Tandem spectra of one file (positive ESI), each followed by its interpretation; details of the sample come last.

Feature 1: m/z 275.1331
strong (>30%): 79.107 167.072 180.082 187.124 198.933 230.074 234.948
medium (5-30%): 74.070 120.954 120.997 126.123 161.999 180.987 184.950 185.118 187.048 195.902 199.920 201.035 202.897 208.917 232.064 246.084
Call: Likely chlorpheniramine, CN(C)CCC(c1ccc(Cl)cc1)c1ccccn1 (C16H19ClN2, [M+H]+). Some main peaks are unassigned, so the spectrum may be mixed. Retention 3.4 min.

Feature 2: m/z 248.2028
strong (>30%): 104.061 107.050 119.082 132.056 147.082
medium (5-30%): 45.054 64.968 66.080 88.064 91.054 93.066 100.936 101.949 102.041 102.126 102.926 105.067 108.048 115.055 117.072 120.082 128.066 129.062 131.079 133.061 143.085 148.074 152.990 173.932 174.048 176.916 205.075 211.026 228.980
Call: [M+H]+ of C16H25NO; a weak lead is 7-OH-DPAT, CCCN(CCC)C1CCc2ccc(O)cc2C1 or something close to it. Some main peaks are unassigned, so the spectrum may be mixed. Retention 3.5 min.

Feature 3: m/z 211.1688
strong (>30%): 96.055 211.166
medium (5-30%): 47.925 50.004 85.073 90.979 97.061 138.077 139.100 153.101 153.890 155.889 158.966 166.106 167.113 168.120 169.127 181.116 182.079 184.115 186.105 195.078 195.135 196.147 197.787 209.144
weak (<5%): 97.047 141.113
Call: Best structure, with high confidence: altretamine, CN(C)c1nc(N(C)C)nc(N(C)C)n1 (C9H18N6, [M+H]+). Retention 3.5 min.

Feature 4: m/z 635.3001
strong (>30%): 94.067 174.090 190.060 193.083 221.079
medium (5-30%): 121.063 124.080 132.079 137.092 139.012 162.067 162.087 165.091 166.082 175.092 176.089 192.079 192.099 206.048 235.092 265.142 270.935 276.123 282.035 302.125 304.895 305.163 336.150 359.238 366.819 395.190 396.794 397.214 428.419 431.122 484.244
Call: Likely rescinnamine, COC(=O)C1C2CC3c4[nH]c5cc(OC)ccc5c4CCN3CC2CC(OC(=O)C=Cc2cc(OC)c(OC)c(OC)c2)C1OC (C35H42N2O9, [M+H]+). Confidence 0.75. Retention 4.5 min.
Peaks:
- 121.063 C8H9O+
- 132.079 C9H10N+
- 137.092 C4H13N2O3+
- 139.012 C5H3N2O3+
- 165.091 C10H13O2+
- 174.090 C11H12NO+
- 192.079 C14H10N+
- 193.083 C6H13N2O5+
- 221.079 C12H13O4+ (piece *C(=O)C=Cc1cc(OC)c(OC)c(OC)c1)
- 235.092 C8H15N2O6+
- 265.142 C15H21O4+
- 276.123 C15H18NO4+
- 302.125 C13H20NO7+
- 305.163 C20H21N2O+
- 431.122 C24H19N2O6+
- 484.244 C31H34NO4+
Chance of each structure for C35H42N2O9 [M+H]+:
- rescinnamine, COC(=O)C1C2CC3c4[nH]c5cc(OC)ccc5c4CCN3CC2CC(OC(=O)C=Cc2cc(OC)c(OC)c(OC)c2)C1OC 75%
- COc1ccc2c3c([nH]c2c1)C1CC2C(CN1CC3)C(OC(=O)C=Cc1cc(OC)c(OC)c(OC)c1)CC(OC)C2OC(C)=O 4%
- none of these 21%

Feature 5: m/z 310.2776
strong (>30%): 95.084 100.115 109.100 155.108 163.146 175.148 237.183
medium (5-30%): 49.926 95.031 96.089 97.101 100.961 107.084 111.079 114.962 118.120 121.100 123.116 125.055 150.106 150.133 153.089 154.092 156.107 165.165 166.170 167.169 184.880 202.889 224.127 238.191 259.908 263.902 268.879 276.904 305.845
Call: Ion formula probably C19H36NO2+. Confidence 0.90. Retention 4.5 min.
Peaks:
- 95.084 C7H11+
- 97.101 C7H13+
- 107.084 C8H11+
- 109.100 C8H13+
- 111.079 C7H11O+
- 118.120 C6H16NO+
- 121.100 C9H13+
- 123.116 C9H15+
- 153.089 C9H13O2+
- 155.108 C9H15O2+
- 163.146 C12H19+
- 165.165 C12H21+
- 237.183 C15H25O2+

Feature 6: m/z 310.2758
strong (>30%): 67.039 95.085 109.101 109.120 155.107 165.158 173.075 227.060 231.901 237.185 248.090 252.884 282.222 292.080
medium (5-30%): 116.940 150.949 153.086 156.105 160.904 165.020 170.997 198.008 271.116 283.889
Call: Ion formula probably C19H36NO2+. Some main peaks are unassigned, so the spectrum may be mixed. Retention 4.9 min.

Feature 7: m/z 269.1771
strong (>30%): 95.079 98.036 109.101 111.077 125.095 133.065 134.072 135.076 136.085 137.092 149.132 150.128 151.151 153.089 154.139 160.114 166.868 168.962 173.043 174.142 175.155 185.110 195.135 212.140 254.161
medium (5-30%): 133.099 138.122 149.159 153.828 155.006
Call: Ion formula probably C15H25O4+. A better scan would help confirm this. Some main peaks are unassigned, so the spectrum may be mixed. Retention 5.3 min.

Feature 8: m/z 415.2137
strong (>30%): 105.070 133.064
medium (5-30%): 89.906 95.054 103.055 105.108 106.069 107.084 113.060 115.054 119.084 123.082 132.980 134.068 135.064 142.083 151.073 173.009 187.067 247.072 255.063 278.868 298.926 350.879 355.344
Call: Ion formula probably C22H32NaO6+. A better scan would help confirm this. Confidence 0.72. Retention 5.5 min.
Peaks:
- 103.055 C8H7+
- 105.070 C8H9+
- 113.060 C6H9O2+
- 115.054 C9H7+
- 123.082 C8H11O+
- 133.064 C9H9O+
- 135.064 C5H11O4+
- 151.073 C7H12NaO2+
- 173.009 C6H5O6+
- 255.063 C13H12NaO4+
Chance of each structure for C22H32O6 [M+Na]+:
- CC(=O)OCC(=CC(=O)O)CCC1C(C=O)=CC(O)C2C(C)(C)CCCC12C 21%
- none of these 79%

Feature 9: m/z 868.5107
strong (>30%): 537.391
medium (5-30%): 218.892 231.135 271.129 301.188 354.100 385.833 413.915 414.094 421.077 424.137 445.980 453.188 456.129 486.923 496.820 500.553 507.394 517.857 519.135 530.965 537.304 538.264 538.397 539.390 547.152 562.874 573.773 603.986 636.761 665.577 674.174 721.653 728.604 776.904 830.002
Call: Ion formula probably C45H74NO15+. A better scan would help confirm this. Confidence 0.77. Retention 5.6 min.
Peaks:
- 231.135 C15H19O2+
- 421.077 C19H17O11+
- 424.137 C23H22NO7+
- 507.394 C27H55O8+
- 519.135 C21H27O15+
- 537.304 C29H45O9+
- 537.391 C35H53O4+
- 539.390 C31H55O7+

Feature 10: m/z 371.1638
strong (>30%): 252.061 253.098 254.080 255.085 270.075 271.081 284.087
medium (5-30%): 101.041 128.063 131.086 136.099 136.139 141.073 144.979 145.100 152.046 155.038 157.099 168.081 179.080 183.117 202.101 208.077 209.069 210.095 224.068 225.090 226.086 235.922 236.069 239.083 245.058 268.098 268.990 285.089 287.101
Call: Ion formula probably C20H23N2O5+. Confidence 0.84. Retention 5.6 min.
Peaks:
- 131.086 C10H11+
- 145.100 C11H13+
- 157.099 C12H13+
- 168.081 C12H10N+
- 179.080 C9H11N2O2+
- 183.117 C14H15+
- 208.077 C14H10NO+
- 209.069 C13H9N2O+
- 225.090 C15H13O2+
- 226.086 C14H12NO2+
- 236.069 C15H10NO2+
- 245.058 C17H9O2+
- 253.098 C15H13N2O2+
- 254.080 C15H12NO3+
- 270.075 C15H12NO4+
- 287.101 C15H15N2O4+

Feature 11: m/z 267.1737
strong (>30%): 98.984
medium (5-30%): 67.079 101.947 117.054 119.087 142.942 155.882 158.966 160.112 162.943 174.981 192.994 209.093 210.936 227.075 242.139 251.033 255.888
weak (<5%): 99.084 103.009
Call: Ion C12H28O4P+, likely [M+H]+ of C12H27O4P; structure open. Class: Organic phosphoric acids and derivatives. A better scan would help confirm this. Confidence 0.78. Retention 5.7 min.
Peaks:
- 98.984 H4O4P+
- 209.093 C8H18O4P+

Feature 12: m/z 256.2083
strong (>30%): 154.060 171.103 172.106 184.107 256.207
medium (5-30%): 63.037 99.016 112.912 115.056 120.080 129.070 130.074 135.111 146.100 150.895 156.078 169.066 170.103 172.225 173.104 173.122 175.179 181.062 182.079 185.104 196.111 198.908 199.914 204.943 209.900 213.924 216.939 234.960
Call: Ion formula probably C18H26N+. A better scan would help confirm this. Some main peaks are unassigned, so the spectrum may be mixed. Retention 5.8 min.

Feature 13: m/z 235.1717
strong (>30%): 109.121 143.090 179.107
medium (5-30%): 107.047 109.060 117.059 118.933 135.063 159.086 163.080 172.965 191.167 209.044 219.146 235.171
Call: The ion is C15H23O2+. A better scan would help confirm this. Some main peaks are unassigned, so the spectrum may be mixed. Retention 5.9 min.

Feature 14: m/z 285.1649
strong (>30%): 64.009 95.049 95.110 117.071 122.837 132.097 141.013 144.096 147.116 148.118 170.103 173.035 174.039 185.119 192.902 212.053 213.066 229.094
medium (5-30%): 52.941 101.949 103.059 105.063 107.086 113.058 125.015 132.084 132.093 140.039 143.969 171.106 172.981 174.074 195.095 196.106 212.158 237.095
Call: The ion is C15H26O3P+. A better scan would help confirm this. Some main peaks are unassigned, so the spectrum may be mixed. Retention 5.9 min.

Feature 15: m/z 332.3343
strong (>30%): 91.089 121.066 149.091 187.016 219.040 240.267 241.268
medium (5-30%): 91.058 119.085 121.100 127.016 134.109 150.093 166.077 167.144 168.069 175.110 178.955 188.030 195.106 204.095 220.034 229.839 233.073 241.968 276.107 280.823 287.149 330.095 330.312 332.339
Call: Ion formula probably C23H42N+. A better scan would help confirm this. Some main peaks are unassigned, so the spectrum may be mixed. Retention 5.9 min.

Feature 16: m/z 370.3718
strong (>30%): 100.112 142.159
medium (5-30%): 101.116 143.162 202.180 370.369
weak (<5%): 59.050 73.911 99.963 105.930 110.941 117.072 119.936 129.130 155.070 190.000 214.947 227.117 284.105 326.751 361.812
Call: Ion formula probably C23H48NO2+. A better scan would help confirm this. Confidence 0.75. Retention 6.0 min.
Peaks:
- 100.112 C6H14N+
- 142.159 C9H20N+
- 202.180 C11H24NO2+
- 370.369 C23H48NO2+ precursor

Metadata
Acquired on: maXis
Preparation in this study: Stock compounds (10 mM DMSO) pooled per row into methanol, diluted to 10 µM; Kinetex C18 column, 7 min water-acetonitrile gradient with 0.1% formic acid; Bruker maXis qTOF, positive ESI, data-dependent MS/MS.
Run details: run type: standard; dose: 10 µM; extract: methanol
Study: NIH Pharmacologically Active Library
